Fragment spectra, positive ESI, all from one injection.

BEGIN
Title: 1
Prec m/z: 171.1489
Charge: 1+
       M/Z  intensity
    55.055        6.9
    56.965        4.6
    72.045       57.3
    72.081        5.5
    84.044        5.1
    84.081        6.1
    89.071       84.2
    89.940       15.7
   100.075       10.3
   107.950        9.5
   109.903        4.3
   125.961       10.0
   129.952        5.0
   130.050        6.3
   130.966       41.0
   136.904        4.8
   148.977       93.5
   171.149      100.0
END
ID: Best ion formula, uncertain: C9H19N2O+. Observed at 26 s.

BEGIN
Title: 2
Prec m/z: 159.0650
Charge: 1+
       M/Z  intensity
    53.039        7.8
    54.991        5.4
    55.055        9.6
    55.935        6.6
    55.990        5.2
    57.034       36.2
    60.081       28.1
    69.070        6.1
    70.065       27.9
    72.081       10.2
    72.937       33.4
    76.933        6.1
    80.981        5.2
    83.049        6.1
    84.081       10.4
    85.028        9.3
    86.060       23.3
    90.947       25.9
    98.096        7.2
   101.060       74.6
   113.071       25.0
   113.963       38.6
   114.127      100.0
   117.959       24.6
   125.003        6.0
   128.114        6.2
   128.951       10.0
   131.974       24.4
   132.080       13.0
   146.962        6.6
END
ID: Fragments with one fitting formula: 113.071 C5H9N2O+, 101.060 C5H9O2+, 86.060 C4H8NO+, 85.028 C4H5O2+, 83.049 C5H7O+, 69.070 C5H9+, 57.034 C3H5O+, 55.055 C4H7+, 53.039 C4H5+. Observed at 27 s.

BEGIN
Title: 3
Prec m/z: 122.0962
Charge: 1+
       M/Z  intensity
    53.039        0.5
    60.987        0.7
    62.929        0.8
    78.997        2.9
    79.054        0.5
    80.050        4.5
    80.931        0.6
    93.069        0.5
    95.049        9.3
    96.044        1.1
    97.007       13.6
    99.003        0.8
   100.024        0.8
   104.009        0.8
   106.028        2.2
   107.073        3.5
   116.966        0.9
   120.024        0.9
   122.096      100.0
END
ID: C8H12N+; most likely C8H11N as [M+H]+. No structure assigned. Observed at 27 s.

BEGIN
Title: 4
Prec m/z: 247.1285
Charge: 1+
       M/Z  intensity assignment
    70.066        5.0 C4H8N+ (C6H11NO5 lost)
    72.081      100.0 C4H10N+ valine immonium
    84.044       49.6 C4H6NO+ (C6H13NO4 lost)
    97.114        5.5
   118.086       71.8 C5H12NO2+ from *NC(C(=O)O)C(C)C
   130.050       13.1 C5H8NO3+ from *C(=O)CCC(N)C(=O)O
   133.018        5.4
   184.097       29.0 C9H14NO3+ (CH5NO2 lost)
   230.103       13.4
   247.129       12.9 C10H19N2O5+ (precursor)
END
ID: Likely gamma-glutamylvaline, CC(C)C(NC(=O)CCC(N)C(=O)O)C(=O)O (C10H18N2O5, [M+H]+). Observed at 28 s.
Candidates for C10H18N2O5 [M+H]+, with the chance of each: gamma-glutamylvaline, CC(C)C(NC(=O)CCC(N)C(=O)O)C(=O)O: 0.71; 2-amino-5-[[(1S)-1-carboxybutyl]amino]-5-oxopentanoic acid, CCCC(NC(=O)CCC(N)C(=O)O)C(=O)O: 0.04; none of these: 0.25

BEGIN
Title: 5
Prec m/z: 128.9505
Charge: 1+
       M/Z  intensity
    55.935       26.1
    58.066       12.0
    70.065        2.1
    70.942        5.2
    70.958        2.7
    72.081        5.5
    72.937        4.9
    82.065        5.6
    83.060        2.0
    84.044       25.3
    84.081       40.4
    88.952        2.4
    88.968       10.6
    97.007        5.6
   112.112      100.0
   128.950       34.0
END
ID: Unknown. Observed at 29 s.

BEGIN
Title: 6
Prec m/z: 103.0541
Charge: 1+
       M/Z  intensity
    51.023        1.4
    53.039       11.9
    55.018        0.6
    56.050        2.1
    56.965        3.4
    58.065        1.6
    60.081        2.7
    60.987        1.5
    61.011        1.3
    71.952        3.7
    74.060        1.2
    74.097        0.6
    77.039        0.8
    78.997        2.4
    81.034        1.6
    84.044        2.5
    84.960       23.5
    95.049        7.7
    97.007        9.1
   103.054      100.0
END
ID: The ion is C8H7+. A better scan would help confirm this. Observed at 30 s.

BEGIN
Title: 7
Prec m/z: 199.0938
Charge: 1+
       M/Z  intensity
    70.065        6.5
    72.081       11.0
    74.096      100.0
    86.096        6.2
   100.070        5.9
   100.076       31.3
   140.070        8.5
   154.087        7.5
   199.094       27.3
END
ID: Fragments with one fitting formula: 140.070 C7H10NO2+, 70.065 C4H8N+. Observed at 30 s.

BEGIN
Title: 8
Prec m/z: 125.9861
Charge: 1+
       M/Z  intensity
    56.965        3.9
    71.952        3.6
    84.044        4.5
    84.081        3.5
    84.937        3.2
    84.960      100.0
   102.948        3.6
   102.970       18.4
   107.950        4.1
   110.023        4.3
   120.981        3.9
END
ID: Reads as calcium adduct ion (CaC3H4NO2+). Observed at 31 s.

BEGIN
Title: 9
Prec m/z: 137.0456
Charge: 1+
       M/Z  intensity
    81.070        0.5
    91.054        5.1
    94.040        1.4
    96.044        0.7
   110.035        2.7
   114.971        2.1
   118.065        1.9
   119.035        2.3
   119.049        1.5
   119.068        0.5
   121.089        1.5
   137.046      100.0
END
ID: The ion is C5H5N4O+. Observed at 31 s.

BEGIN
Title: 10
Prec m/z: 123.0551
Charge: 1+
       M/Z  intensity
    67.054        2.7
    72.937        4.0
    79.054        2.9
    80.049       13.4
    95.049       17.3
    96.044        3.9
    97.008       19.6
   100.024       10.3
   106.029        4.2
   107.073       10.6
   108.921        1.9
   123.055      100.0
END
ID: The ion is C6H7N2O+. Observed at 31 s.

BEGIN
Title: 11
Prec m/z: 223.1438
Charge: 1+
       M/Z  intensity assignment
    55.055       32.6 C4H7+ (C8H12N2O2 lost)
    83.049       12.3 C5H7O+ (C7H12N2O lost)
   101.060       66.5 C5H9O2+ (C7H10N2 lost)
   119.050        3.6 C8H7O+ (C4H12N2O lost)
   123.091       90.4 C7H11N2+ (C5H8O2 lost)
   223.144      100.0 C12H19N2O2+ (precursor)
END
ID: Best ion formula, uncertain: C12H19N2O2+. Observed at 32 s.

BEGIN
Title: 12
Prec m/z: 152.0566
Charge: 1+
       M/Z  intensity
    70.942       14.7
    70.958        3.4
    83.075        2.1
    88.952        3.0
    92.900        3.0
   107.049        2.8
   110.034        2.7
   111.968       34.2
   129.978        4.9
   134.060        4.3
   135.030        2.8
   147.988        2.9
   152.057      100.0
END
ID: The ion is C5H6N5O+. Observed at 34 s.

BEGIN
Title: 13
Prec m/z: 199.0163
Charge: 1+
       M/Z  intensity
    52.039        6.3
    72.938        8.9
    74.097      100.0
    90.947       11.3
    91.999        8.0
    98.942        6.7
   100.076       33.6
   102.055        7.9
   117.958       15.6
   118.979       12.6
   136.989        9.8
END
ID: No confident match or formula. Observed at 36 s.

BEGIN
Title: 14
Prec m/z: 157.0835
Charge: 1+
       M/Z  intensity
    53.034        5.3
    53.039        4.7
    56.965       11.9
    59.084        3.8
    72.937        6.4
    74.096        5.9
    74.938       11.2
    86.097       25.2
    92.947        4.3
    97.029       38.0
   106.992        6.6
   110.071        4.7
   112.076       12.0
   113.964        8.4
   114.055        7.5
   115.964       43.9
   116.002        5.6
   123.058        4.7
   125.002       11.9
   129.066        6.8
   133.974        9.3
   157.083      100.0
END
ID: Fragments with one fitting formula: 129.066 C5H9N2O2+, 114.055 C5H8NO2+, 112.076 C6H10NO+, 110.071 C5H8N3+, 97.029 C5H5O2+. Observed at 37 s.

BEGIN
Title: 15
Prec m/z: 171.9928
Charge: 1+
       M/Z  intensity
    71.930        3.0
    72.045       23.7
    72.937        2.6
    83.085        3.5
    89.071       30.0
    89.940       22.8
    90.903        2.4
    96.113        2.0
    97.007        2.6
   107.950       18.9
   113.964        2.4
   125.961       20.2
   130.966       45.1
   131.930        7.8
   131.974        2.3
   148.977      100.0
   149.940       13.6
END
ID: Reads as inorganic or metal-containing ion. Observed at 39 s.

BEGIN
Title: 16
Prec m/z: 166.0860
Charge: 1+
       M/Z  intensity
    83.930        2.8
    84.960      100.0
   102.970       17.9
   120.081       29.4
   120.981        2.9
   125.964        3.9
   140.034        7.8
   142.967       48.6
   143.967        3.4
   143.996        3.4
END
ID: The ion is C9H12NO2+. Much of the strong signal is not assigned to this ion. Observed at 39 s.

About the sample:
Species: Rattus
MS platform: Q Exactive
Preparation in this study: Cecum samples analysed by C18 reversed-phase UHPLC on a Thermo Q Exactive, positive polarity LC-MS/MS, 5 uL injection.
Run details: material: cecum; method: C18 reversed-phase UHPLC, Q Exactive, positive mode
Study: SEED - Rat Cecum
